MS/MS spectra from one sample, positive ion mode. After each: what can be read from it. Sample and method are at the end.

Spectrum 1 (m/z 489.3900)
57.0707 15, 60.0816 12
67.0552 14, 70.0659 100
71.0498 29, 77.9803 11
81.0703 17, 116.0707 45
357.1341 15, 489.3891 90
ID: By mass alone: 116.0707 C5H10NO2+, 81.0703 C6H9+, 71.0498 C4H7O+. CE 27.5.

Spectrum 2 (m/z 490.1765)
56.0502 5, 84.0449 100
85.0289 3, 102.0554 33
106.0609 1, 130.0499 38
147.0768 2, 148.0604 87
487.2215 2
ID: By mass alone: 130.0499 C5H8NO3+, 102.0554 C4H8NO2+, 84.0449 C4H6NO+. CE 27.5.

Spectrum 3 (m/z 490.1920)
67.0551 40 <C5H7+>, 85.0290 57 <C4H5O2+>
91.0550 45 <C7H7+>, 95.0495 40 <C6H7O+>
95.0858 53 <C7H11+>, 97.0287 30 <C5H5O2+>
105.0340 48 <C7H5O+>, 107.0497 94 <C7H7O+>
119.0858 54 <C9H11+>, 127.0393 40 <C6H7O3+>
133.1010 43 <C10H13+>, 161.0962 100 <C11H13O+>
189.0908 73 <C12H13O2+>, 207.1006 50
225.1117 33 <C12H17O4+>, 284.9638 29
344.9566 24, 351.7438 27
ID: Ion formula probably C21H32NO12+. CE 27.5.

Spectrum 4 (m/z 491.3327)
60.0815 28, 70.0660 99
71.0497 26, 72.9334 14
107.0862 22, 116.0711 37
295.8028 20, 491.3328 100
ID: By mass alone: 116.0711 C5H10NO2+, 107.0862 C8H11+, 71.0497 C4H7O+. CE 27.5.

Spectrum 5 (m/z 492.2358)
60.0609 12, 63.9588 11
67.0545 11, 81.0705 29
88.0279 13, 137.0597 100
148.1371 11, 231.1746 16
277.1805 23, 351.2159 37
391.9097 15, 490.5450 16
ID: By mass alone: 81.0705 C6H9+, 67.0545 C5H7+. Formula candidates: C27H35NNaO6+ (score 0.11, explains 61%). CE 27.5.

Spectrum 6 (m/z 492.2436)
61.9447 22, 69.0342 31 <C4H5O+>
72.0815 38, 81.0342 30 <C5H5O+>
85.0290 62 <C4H5O2+>, 86.0972 33
105.0704 29 <C8H9+>, 109.0404 27
125.8410 25, 133.1010 74 <C10H13+>
144.0509 26, 159.9744 30
191.1434 34 <C13H19O+>, 209.1543 74 <C13H21O2+>
227.1637 100 <C13H23O3+>, 356.0478 32
381.0756 38
ID: Ion formula probably C22H38NO11+. CE 27.5.

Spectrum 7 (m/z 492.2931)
57.0708 7 <C4H9+>, 69.0707 15 <C5H9+>
79.0552 9 <C6H7+>, 91.0547 91 <C7H7+>
103.0551 8 <C8H7+>, 105.0702 65 <C8H9+>
106.0782 5, 133.0649 53 <C9H9O+>
134.0729 30 <C9H10O+•>, 135.0805 92 <C9H11O+>
143.0889 5 <C8H15S+>, 151.0760 17 <C9H11O2+>
165.0369 48 <C9H9OS+>, 167.0535 9 <C9H11OS+>
179.0535 13 <C10H11OS+>, 198.1276 57 <C14H16N+>
277.1623 30 <C17H25OS+>, 295.1726 100 <C17H27O2S+>
ID: Ion formula probably C31H42NO2S+. CE 27.5.

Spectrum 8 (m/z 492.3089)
60.0816 8 <C3H10N+>, 60.9496 3
66.9002 3, 67.0551 4
71.0739 3, 86.0969 40 <C5H12N+>
125.0004 14 <C2H6O4P+>, 172.9777 4
184.0733 100 <C5H15NO4P+>, 240.1980 4
438.9793 4, 492.3035 6
ID: Likely formula C24H46NO7P ([M+H]+, ion C24H47NO7P+). Class: Glycerophospholipids. CE 27.5.

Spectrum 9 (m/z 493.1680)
84.0448 10, 121.0655 8 <C8H9O+>
173.0572 11 <C9H10NaO2+>, 229.0836 13 <C12H14NaO3+>
245.1154 10 <C13H18NaO3+>, 377.7326 7
417.1520 7 <C20H26NaO8+>, 449.1795 21 <C21H30NaO9+>
455.8616 7, 493.1668 100 <C22H30NaO11+ precursor>
ID: Ion formula probably C22H30NaO11+. CE 27.5.

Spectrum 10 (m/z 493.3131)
69.0704 2 <C5H9+>, 81.0705 2 <C6H9+>
83.0106 3 <C2H4NaO2+>, 91.0546 3 <C7H7+>
105.0696 2 <C8H9+>, 127.0366 2 <C4H8NaO3+>
135.0803 2 <C9H11O+>, 155.0676 2 <C6H12NaO3+>
171.0637 3 <C6H12NaO4+>, 244.0193 2
260.9236 2, 265.7050 2
309.3412 2, 493.3129 100 <C26H46NaO7+ precursor>
ID: Ion formula probably C26H46NaO7+. CE 27.5.

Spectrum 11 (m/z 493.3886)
55.0548 41 <C4H7+>, 55.8938 30
57.0708 54 <C4H9+>, 67.0551 100 <C5H7+>
71.0865 48 <C5H11+>, 79.0434 32
81.0704 71 <C6H9+>, 93.0709 55 <C7H9+>
121.1013 37 <C9H13+>, 130.0254 37
188.8448 38, 264.9914 41
298.1685 57, 412.4592 46
493.3905 49 <C30H53O5+ precursor>
ID: Ion formula probably C30H53O5+. CE 27.5.

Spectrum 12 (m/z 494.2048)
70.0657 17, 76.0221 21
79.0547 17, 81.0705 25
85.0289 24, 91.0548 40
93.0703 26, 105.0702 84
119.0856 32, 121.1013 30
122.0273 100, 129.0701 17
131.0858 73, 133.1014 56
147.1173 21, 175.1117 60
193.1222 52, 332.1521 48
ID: Precursor loses C6H10O5 to 332.1521. By mass alone: 147.1173 C11H15+, 133.1014 C10H13+, 131.0858 C10H11+, 129.0701 C10H9+, 121.1013 C9H13+, 119.0856 C9H11+, 105.0702 C8H9+, 93.0703 C7H9+, 91.0548 C7H7+, 85.0289 C4H5O2+, 81.0705 C6H9+, 79.0547 C6H7+, 70.0657 C4H8N+. Formula candidates: C21H36NO10S+ (score 0.22, explains 91%). CE 27.5.

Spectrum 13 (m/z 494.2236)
69.0341 17 <C4H5O+>, 81.0343 20 <C5H5O+>
81.0703 16 <C6H9+>, 84.8970 15
85.0290 47 <C4H5O2+>, 97.0289 21 <C5H5O2+>
105.0703 25 <C8H9+>, 109.0291 31 <C6H5O2+>
109.1012 16 <C8H13+>, 121.1014 21 <C9H13+>
123.1167 35 <C9H15+>, 127.0396 31 <C6H7O3+>
147.1170 58 <C11H15+>, 165.1272 100 <C11H17O+>
183.1381 25 <C11H19O2+>, 193.1227 17 <C12H17O2+>
211.1330 17 <C12H19O3+>, 229.1434 80 <C12H21O4+>
ID: Likely formula C21H32O12 ([M+NH4]+, ion C21H36NO12+). CE 27.5.

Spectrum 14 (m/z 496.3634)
56.9656 11, 57.0342 10 <C3H5O+>
58.0660 52 <C3H8N+>, 59.0737 14
60.0815 15 <C3H10N+>, 67.0547 10 <C5H7+>
86.0971 10 <C5H12N+>, 162.1117 12
175.9565 11, 184.0724 13 <C9H12O4+•>
195.9693 11, 236.1489 100 <C10H22NO5+>
239.7943 11, 417.4945 11
455.3127 20, 478.3517 22
479.1844 15, 496.3617 72 <C28H50NO6+ precursor>
ID: Ion formula probably C28H50NO6+. CE 27.5.

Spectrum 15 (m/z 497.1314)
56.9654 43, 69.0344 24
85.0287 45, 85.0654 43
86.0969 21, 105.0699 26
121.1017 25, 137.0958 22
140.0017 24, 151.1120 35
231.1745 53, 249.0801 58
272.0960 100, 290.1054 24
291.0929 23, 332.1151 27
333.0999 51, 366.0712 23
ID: By mass alone: 151.1120 C10H15O+, 121.1017 C9H13+, 105.0699 C8H9+, 86.0969 C5H12N+, 85.0654 C5H9O+, 85.0287 C4H5O2+. CE 27.5.

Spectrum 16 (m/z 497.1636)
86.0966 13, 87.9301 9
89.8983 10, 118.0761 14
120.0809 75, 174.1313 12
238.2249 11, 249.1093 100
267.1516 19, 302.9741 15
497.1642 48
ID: By mass alone: 120.0809 C8H10N+, 86.0966 C5H12N+. CE 27.5.

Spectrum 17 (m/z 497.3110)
57.0344 59 <C3H5O+>, 61.0294 62 <C2H5O2+>
67.0552 99 <C5H7+>, 69.0348 58
77.0889 47, 81.0707 98 <C6H9+>
91.0553 67 <C7H7+>, 93.0711 100
95.0862 92 <C7H11+>, 105.0708 59 <C8H9+>
107.0864 50 <C8H11+>, 109.0291 50 <C6H5O2+>
121.1024 51 <C9H13+>, 122.8786 44
277.9115 66, 280.7163 51
346.9351 55, 382.8762 53
ID: Ion formula probably C27H45O8+. CE 27.5.

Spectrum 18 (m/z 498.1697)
50.9949 2, 70.0658 3 <C4H8N+>
73.8874 2, 122.0340 3
132.8326 2, 179.7951 3
203.2231 3, 226.0698 6 <C8H13NNaO5+>
266.2511 3, 298.0903 34 <C11H17NNaO7+>
323.0865 4 <C12H16N2NaO7+>, 323.1193 18
324.9703 3, 351.1205 3 <C16H19N2O7+>
369.1271 31 <C14H22N2NaO8+>, 452.1599 4
498.1689 100 <C19H29N3NaO11+ precursor>
ID: [M+Na]+ of C19H29N3O11; probably (anNAM)-Ae, CC(=O)NC1C2OCC(O2)C(O)C1OC(C)C(=O)NC(C)C(=O)NC(CCC(=O)O)C(=O)O or a near isomer. Class: Carboxylic acids and derivatives. CE 27.5.
Structure candidates for C19H29N3O11 [M+Na]+, most likely first: (anNAM)-Ae, CC(=O)NC1C2OCC(O2)C(O)C1OC(C)C(=O)NC(C)C(=O)NC(CCC(=O)O)C(=O)O 0.84; something else 0.16

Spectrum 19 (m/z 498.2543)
67.0550 19 <C5H7+>, 69.0705 19 <C5H9+>
81.0705 64 <C6H9+>, 83.0861 17 <C6H11+>
85.0290 51 <C4H5O2+>, 95.0860 76 <C7H11+>
97.0653 20 <C6H9O+>, 105.0703 18 <C8H9+>
109.0289 21 <C6H5O2+>, 119.0860 20 <C9H11+>
127.0393 33 <C6H7O3+>, 133.1015 19 <C10H13+>
137.1324 29 <C10H17+>, 161.1325 70 <C12H17+>
179.1431 59 <C12H19O+>, 197.1535 50 <C12H21O2+>
215.1642 63 <C12H23O3+>, 233.1746 100 <C12H25O4+>
ID: Ion formula probably C21H40NO12+. CE 27.5.

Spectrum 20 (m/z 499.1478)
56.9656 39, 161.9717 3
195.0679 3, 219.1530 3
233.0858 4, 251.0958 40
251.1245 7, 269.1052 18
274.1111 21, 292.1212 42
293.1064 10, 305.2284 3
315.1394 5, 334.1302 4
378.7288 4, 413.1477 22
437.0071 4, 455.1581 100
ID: Precursor loses CO2 to 455.1581, C3H2O3 to 413.1477. Formula candidates: C23H28KN2O8+ (score 0.18, explains 73%). CE 27.5.

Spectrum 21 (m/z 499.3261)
57.0704 52 <C4H9+>, 61.0290 59 <C2H5O2+>
67.0547 100 <C5H7+>, 81.0706 96 <C6H9+>
85.0285 62 <C4H5O2+>, 89.0605 54
97.0293 72 <C5H5O2+>, 109.1019 59 <C8H13+>
324.1713 60
ID: Ion formula probably C27H47O8+. CE 27.5.

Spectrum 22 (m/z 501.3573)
67.0550 54 <C5H7+>, 69.0707 28 <C5H9+>
79.0548 36 <C6H7+>, 81.0705 74 <C6H9+>
91.0547 64 <C7H7+>, 93.0704 54 <C7H9+>
95.0859 38 <C7H11+>, 105.0703 60 <C8H9+>
119.0858 38 <C9H11+>, 131.0856 39 <C10H11+>
133.1014 32 <C10H13+>, 143.0856 26 <C11H11+>
145.1012 31 <C11H13+>, 157.1018 30 <C12H13+>
175.1120 30 <C12H15O+>, 409.3088 34
483.3491 25 <C31H47O4+>, 501.3575 100 <C31H49O5+ precursor>
ID: Ion formula probably C31H49O5+. CE 27.5.

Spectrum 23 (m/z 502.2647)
81.0705 100 <C6H9+>, 95.0859 95 <C7H11+>
97.0656 32 <C6H9O+>, 105.0702 37 <C8H9+>
107.0860 41 <C8H11+>, 119.0860 68 <C9H11+>
121.1015 76 <C9H13+>, 132.0242 30
145.1015 48 <C11H13+>, 159.1172 34 <C12H15+>
175.1493 38 <C13H19+>, 193.9577 41 <C3NO9+>
201.1644 42 <C15H21+>, 219.1758 81 <C15H23O+>
268.8974 37, 276.3249 34
469.6647 36, 495.1728 39
ID: Ion formula probably C24H40NO10+. CE 27.5.

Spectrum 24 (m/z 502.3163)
54.9317 6, 55.0548 6 <C4H7+>
57.0707 11 <C4H9+>, 67.0550 12 <C5H7+>
69.0338 8 <C4H5O+>, 69.0705 9 <C5H9+>
81.0704 16 <C6H9+>, 85.0651 6 <C5H9O+>
91.0547 26 <C7H7+ benzyl/tropylium>, 107.0859 8 <C8H11+>
125.9557 9, 133.1012 100 <C10H13+>
149.0954 37, 153.0908 12 <C9H13O2+>
171.1008 11, 379.1866 8
ID: [M+NH4]+ of C29H40O6, probably CCCc1ccc(C2OC(C(O)CO)C3OC(c4ccc(CCC)cc4)OC(CCC)C3O2)cc1. CE 27.5.
Structure candidates for C29H40O6 [M+NH4]+, most likely first: CCCc1ccc(C2OC(C(O)CO)C3OC(c4ccc(CCC)cc4)OC(CCC)C3O2)cc1 0.76; something else 0.24

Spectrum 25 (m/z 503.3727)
67.0548 40 <C5H7+>, 69.0706 39 <C5H9+>
75.0449 34 <C3H7O2+>, 79.0546 35 <C6H7+>
81.0705 100 <C6H9+>, 91.0548 34 <C7H7+>
93.0702 50 <C7H9+>, 95.0860 66 <C7H11+>
167.7891 44, 175.1114 47 <C12H15O+>
ID: Ion formula probably C31H51O5+. CE 27.5.

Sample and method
Study organism: Physcomitrium patens
MS platform: Q Exactive
Data set: Reference metabolome of Physcomitrium patens, several tissues, redundant spectra removed
